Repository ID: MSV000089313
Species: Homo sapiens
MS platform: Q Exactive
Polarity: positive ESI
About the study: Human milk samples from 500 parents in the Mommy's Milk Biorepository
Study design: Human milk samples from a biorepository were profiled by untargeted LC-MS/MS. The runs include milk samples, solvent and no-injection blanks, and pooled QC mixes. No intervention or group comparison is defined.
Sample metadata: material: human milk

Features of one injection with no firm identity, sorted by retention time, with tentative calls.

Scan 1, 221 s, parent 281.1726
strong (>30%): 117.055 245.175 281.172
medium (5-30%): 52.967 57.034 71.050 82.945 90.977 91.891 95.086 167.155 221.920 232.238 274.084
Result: Low-mass fragments fit 117.055 C5H9O3+, 95.086 C7H11+, 71.050 C4H7O+. Formula: undetermined. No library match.

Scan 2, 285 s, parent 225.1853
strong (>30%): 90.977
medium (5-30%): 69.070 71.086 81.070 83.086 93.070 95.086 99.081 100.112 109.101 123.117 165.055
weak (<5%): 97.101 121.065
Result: Composition C14H25O2+; not identified further. Much of the strong signal is not assigned to this ion.

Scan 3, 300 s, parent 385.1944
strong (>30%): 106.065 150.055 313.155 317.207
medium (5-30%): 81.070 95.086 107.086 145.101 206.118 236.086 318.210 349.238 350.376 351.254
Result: Low-mass fragments fit 145.101 C11H13+, 107.086 C8H11+, 106.065 C7H8N+, 95.086 C7H11+, 81.070 C6H9+. Formula: undetermined. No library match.
